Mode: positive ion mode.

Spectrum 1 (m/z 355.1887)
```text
355.189 = 999 "C20H28NaO4+ (precursor)"
159.117 = 515 "C12H15+"
98.060 = 451
124.076 = 403
185.132 = 382 "C14H17+"
98.096 = 381
270.185 = 321
337.178 = 176 "C20H26NaO3+ loss of H2O"
209.129 = 143
137.046 = 133
119.085 = 129 "C9H11+"
231.099 = 115 "C12H16NaO3+"
245.114 = 113 "C13H18NaO3+"
129.070 = 109 "C10H9+"
81.070 = 97 "C6H9+"
107.049 = 94 "C7H7O+"
131.085 = 93 "C10H11+"
126.091 = 85
112.075 = 84
117.070 = 83 "C9H9+"
138.091 = 80
184.073 = 73 "C9H12O4+•"
166.123 = 71
93.070 = 70 "C7H9+"
145.101 = 69 "C11H13+"
105.070 = 65 "C8H9+"
143.086 = 62 "C11H11+"
79.054 = 62 "C6H7+"
```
Ion C20H28NaO4+, likely [M+Na]+ of C20H28O4; structure open. A better scan would help confirm this. Confidence 0.84. Eluted at 307 s.

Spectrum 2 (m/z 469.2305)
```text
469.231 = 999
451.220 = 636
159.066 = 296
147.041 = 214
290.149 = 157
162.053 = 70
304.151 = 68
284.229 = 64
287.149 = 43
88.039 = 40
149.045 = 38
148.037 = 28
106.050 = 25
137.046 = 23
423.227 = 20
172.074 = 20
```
Tentative formulas, best first: C24H34N2NaO6+ (86% of fragment height). If right, neutral C24H34N2O6, [M+Na]+. Under C24H34N2NaO6+: peaks explained: 451.220 C24H32N2NaO5+, 304.151 C15H23NNaO4+, 287.149 C14H23O6+, 162.053 C7H9NNaO2+, 159.066 C7H11O4+, 148.037 C6H7NNaO2+, 147.041 C7H8NaO2+, 88.039 C3H6NO2+. Mass differences fit H2O to 451.220. Eluted at 308 s.

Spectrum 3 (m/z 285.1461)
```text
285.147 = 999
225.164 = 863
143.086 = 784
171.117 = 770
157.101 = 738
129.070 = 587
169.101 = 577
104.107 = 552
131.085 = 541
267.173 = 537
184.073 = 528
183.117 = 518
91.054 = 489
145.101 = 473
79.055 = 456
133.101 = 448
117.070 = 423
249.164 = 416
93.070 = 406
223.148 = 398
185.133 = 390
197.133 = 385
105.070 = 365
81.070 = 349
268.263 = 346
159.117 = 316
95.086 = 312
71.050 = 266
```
Fragments with one fitting formula: 171.117 C13H15+, 159.117 C12H15+, 157.101 C12H13+, 145.101 C11H13+, 143.086 C11H11+, 133.101 C10H13+, 131.085 C10H11+, 129.070 C10H9+, 117.070 C9H9+, 105.070 C8H9+, 104.107 C5H14NO+, 95.086 C7H11+, 93.070 C7H9+, 91.054 C7H7+, 81.070 C6H9+, 79.055 C6H7+, 71.050 C4H7O+. Often a marker: 104.107 (choline), 91.054 (benzyl or tropylium); isomers are possible. Eluted at 312 s.

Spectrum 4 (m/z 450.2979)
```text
104.107 = 999 "C5H14NO+"
184.073 = 165 "C5H15NO4P+"
86.097 = 162 "C5H12N+"
450.298 = 114 "C22H45NO6P+ (precursor)"
125.000 = 65 "C2H6O4P+"
60.081 = 46 "C3H10N+"
88.039 = 32
```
Tentatively the lipid LPC O-14:2 (C22H44NO6P, [M+H]+). Confidence 0.79. Eluted at 314 s.

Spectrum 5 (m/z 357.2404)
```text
339.193 = 999
91.054 = 551 "C7H7+"
117.070 = 494 "C9H9+"
79.054 = 463 "C6H7+"
67.055 = 432 "C5H7+"
93.070 = 412 "C7H9+"
129.070 = 406 "C10H9+"
105.070 = 397 "C8H9+"
131.085 = 382 "C10H11+"
119.086 = 347 "C9H11+"
81.070 = 320 "C6H9+"
143.086 = 313 "C11H11+"
95.085 = 299 "C7H11+"
357.246 = 291
107.085 = 242 "C8H11+"
133.101 = 220 "C10H13+"
199.148 = 192 "C15H19+"
145.101 = 189 "C11H13+"
157.101 = 187 "C12H13+"
159.117 = 182 "C12H15+"
57.034 = 174 "C3H5O+"
109.065 = 171 "C7H9O+"
171.117 = 154 "C13H15+"
183.117 = 150 "C14H15+"
321.183 = 150
129.055 = 149 "C6H9O3+"
95.049 = 145 "C6H7O+"
147.117 = 140 "C11H15+"
```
Ion formula probably C21H34NaO3+. Confidence 0.66. Eluted at 306 s.

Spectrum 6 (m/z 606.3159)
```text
423.251 = 999
146.982 = 837 "C2H5NaO4P+"
86.096 = 721 "C5H12N+"
547.243 = 308 "C27H41NaO8P+ loss of C3H9N"
104.107 = 280 "C5H14NO+"
95.086 = 92 "C7H11+"
93.070 = 86 "C7H9+"
91.054 = 80 "C7H7+"
79.054 = 73 "C6H7+"
67.055 = 65 "C5H7+"
117.069 = 56 "C9H9+"
105.070 = 48 "C8H9+"
606.318 = 47 "C30H50NNaO8P+ (precursor)"
131.086 = 46 "C10H11+"
424.253 = 44
119.085 = 42 "C9H11+"
145.101 = 35
81.070 = 33
71.073 = 32
133.101 = 31
```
Likely the lipid PC 22:5 (C30H50NO8P, [M+Na]+). Confidence 0.77. Eluted at 302 s.

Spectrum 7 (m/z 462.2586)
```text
104.107 = 999 "C5H14NO+"
403.185 = 506 "C17H33NaO7P+ loss of C3H9N"
146.982 = 173 "C2H5NaO4P+"
86.096 = 171 "C5H12N+"
257.211 = 115 "C15H29O3+"
462.260 = 101 "C20H42NNaO7P+ (precursor)"
```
Likely the lipid LPC 12:0 (C20H42NO7P, [M+Na]+). Confidence 0.74. Eluted at 304 s.

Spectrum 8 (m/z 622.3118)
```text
104.107 = 999 "C5H14NO+"
86.097 = 334 "C5H12N+"
184.073 = 303
146.982 = 163 "C2H5NaO4P+"
563.241 = 77
439.242 = 39
517.196 = 35
```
Tentatively the lipid PC 22:5;O (C30H50NO9P, [M+Na]+). Confidence 0.53. Eluted at 313 s.

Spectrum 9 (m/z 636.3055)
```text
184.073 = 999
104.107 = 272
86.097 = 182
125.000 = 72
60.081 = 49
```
Fragments with one fitting formula: 104.107 C5H14NO+, 86.097 C5H12N+. Often a marker: 104.107 (choline); isomers are possible. Eluted at 311 s.

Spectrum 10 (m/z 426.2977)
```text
104.107 = 999 "C5H14NO+"
184.073 = 133 "C5H15NO4P+"
426.297 = 122 "C20H45NO6P+ (precursor)"
86.097 = 108 "C5H12N+"
125.000 = 43 "C2H6O4P+"
60.081 = 33
```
Tentatively the lipid LPC O-12:0 (C20H44NO6P, [M+H]+). Confidence 0.64. Eluted at 313 s.

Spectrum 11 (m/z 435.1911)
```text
399.215 = 999 "C22H32NaO5+ loss of HCl"
435.190 = 684 "C22H33ClNaO5+ (precursor)"
381.203 = 248
363.194 = 70
397.198 = 60
184.073 = 59
86.097 = 47
53.965 = 38
91.054 = 35
215.251 = 33
117.070 = 33
128.151 = 31
```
Ion C22H33ClNaO5+, likely [M+Na]+ of C22H33ClO5; structure open. A better scan would help confirm this. Confidence 0.81. Eluted at 311 s.

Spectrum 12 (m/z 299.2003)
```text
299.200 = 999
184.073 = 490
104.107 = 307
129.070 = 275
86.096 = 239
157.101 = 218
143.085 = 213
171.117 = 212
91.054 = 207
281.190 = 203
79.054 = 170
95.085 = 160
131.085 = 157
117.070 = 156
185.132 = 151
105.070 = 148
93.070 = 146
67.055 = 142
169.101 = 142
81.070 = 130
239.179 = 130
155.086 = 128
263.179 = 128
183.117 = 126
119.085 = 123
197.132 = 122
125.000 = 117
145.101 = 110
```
Mass differences fit H2O to 281.190, 2 H2O to 263.179, C2H4O2 to 239.179. Fragments with one fitting formula: 171.117 C13H15+, 169.101 C13H13+, 157.101 C12H13+, 155.086 C12H11+, 145.101 C11H13+, 143.085 C11H11+, 131.085 C10H11+, 129.070 C10H9+, 119.085 C9H11+, 117.070 C9H9+, 105.070 C8H9+, 104.107 C5H14NO+, 95.085 C7H11+, 93.070 C7H9+, 91.054 C7H7+, 86.096 C5H12N+, 81.070 C6H9+, 79.054 C6H7+, 67.055 C5H7+. Often a marker: 104.107 (choline), 91.054 (benzyl or tropylium); isomers are possible. Eluted at 311 s.

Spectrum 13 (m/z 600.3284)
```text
184.073 = 999 "C5H15NO4P+"
104.107 = 155 "C5H14NO+"
86.096 = 146 "C5H12N+"
125.000 = 51 "C2H6O4P+"
60.081 = 41 "C3H10N+"
```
Ion C30H51NO9P+, likely [M+H]+ of C30H50NO9P; structure open. Likely class: Glycerophospholipids. Confidence 0.72. Eluted at 309 s.

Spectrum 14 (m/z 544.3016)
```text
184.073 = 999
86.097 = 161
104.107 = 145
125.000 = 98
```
Fragments with one fitting formula: 104.107 C5H14NO+, 86.097 C5H12N+. Eluted at 302 s.

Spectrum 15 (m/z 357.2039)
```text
357.204 = 999 "C20H30NaO4+ (precursor)"
339.193 = 838 "C20H28NaO3+ loss of H2O"
321.183 = 157
91.054 = 122 "C7H7+"
81.070 = 114 "C6H9+"
107.049 = 109 "C7H7O+"
117.070 = 95 "C9H9+"
109.065 = 93 "C7H9O+"
105.070 = 92 "C8H9+"
79.054 = 90 "C6H7+"
129.070 = 82 "C10H9+"
119.086 = 79 "C9H11+"
143.085 = 79 "C11H11+"
93.070 = 76 "C7H9+"
133.101 = 74 "C10H13+"
157.101 = 73 "C12H13+"
131.085 = 68 "C10H11+"
145.101 = 67 "C11H13+"
95.085 = 60 "C7H11+"
95.049 = 55 "C6H7O+"
107.085 = 54 "C8H11+"
135.044 = 54 "C8H7O2+"
169.101 = 53 "C13H13+"
67.055 = 52 "C5H7+"
229.120 = 51 "C13H18NaO2+"
159.116 = 49 "C12H15+"
181.101 = 46 "C14H13+"
133.064 = 45 "C9H9O+"
```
Ion formula probably C20H30NaO4+. A better scan would help confirm this. Confidence 0.79. Eluted at 302 s.

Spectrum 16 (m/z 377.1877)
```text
81.070 = 999 "C6H9+"
109.065 = 754 "C7H9O+"
93.070 = 644 "C7H9+"
377.186 = 637 "C23H30KO2+ (precursor)"
79.054 = 559 "C6H7+"
117.070 = 526 "C9H9+"
105.070 = 517 "C8H9+"
131.086 = 498 "C10H11+"
119.086 = 472 "C9H11+"
91.054 = 470 "C7H7+"
67.055 = 395 "C5H7+"
129.070 = 391 "C10H9+"
143.085 = 371 "C11H11+"
169.101 = 349 "C13H13+"
145.101 = 338 "C11H13+"
171.117 = 335 "C13H15+"
173.132 = 302 "C13H17+"
95.049 = 283 "C6H7O+"
323.201 = 282 "C22H27O2+ loss of CH3K"
157.101 = 281 "C12H13+"
133.101 = 277 "C10H13+"
181.101 = 267 "C14H13+"
107.086 = 258 "C8H11+"
155.085 = 257 "C12H11+"
121.101 = 251 "C9H13+"
183.117 = 245 "C14H15+"
95.086 = 242 "C7H11+"
195.117 = 233 "C15H15+"
```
Ion formula probably C23H30KO2+. This ion alone may not settle the call. Confidence 0.57. Eluted at 310 s.

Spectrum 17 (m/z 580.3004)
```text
146.982 = 999 "C2H5NaO4P+"
86.096 = 925 "C5H12N+"
521.227 = 883 "C25H39NaO8P+ loss of C3H9N"
397.235 = 633
104.107 = 554 "C5H14NO+"
93.070 = 146 "C7H9+"
91.054 = 137 "C7H7+"
184.073 = 127
129.055 = 107 "C6H9O3+"
580.302 = 104 "C28H48NNaO8P+ (precursor)"
67.055 = 81 "C5H7+"
131.085 = 77 "C10H11+"
169.047 = 77 "C6H10NaO4+"
79.054 = 68 "C6H7+"
105.070 = 68 "C8H9+"
71.073 = 63
81.070 = 62 "C6H9+"
117.070 = 62 "C9H9+"
95.085 = 61 "C7H11+"
323.198 = 57
143.086 = 53 "C11H11+"
107.085 = 53 "C8H11+"
145.101 = 40
157.101 = 40
57.034 = 38
379.225 = 36
159.116 = 35
119.086 = 35
```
Tentatively the lipid LPC 20:5;O (C28H48NO8P, [M+Na]+). Confidence 0.80. Eluted at 306 s.

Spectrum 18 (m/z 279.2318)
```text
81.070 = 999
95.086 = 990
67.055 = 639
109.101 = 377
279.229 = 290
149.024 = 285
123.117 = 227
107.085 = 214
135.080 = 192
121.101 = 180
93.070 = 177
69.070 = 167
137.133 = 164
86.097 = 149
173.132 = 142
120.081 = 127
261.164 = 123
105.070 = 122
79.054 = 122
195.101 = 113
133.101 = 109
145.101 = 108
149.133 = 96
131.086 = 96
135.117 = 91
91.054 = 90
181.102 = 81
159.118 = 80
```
Fragments with one fitting formula: 149.133 C11H17+, 137.133 C10H17+, 135.117 C10H15+, 135.080 C9H11O+, 133.101 C10H13+, 123.117 C9H15+, 121.101 C9H13+, 109.101 C8H13+, 107.085 C8H11+, 105.070 C8H9+, 95.086 C7H11+, 93.070 C7H9+, 91.054 C7H7+, 86.097 C5H12N+, 81.070 C6H9+, 79.054 C6H7+, 69.070 C5H9+, 67.055 C5H7+. Eluted at 314 s.

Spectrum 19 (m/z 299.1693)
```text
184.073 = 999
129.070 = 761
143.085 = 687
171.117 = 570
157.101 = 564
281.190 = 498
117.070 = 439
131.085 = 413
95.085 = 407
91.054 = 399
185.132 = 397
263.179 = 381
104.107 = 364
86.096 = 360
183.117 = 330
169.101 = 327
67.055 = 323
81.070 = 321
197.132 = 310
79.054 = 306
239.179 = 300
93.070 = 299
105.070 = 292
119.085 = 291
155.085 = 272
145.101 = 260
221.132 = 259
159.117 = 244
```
Fragments with one fitting formula: 119.085 C9H11+, 105.070 C8H9+, 104.107 C5H14NO+, 95.085 C7H11+, 93.070 C7H9+, 91.054 C7H7+, 86.096 C5H12N+, 81.070 C6H9+, 79.054 C6H7+, 67.055 C5H7+. Often a marker: 104.107 (choline), 91.054 (benzyl or tropylium); isomers are possible. Eluted at 303 s.

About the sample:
Source given for the study: environmental samples
MS platform: Q Exactive
Preparation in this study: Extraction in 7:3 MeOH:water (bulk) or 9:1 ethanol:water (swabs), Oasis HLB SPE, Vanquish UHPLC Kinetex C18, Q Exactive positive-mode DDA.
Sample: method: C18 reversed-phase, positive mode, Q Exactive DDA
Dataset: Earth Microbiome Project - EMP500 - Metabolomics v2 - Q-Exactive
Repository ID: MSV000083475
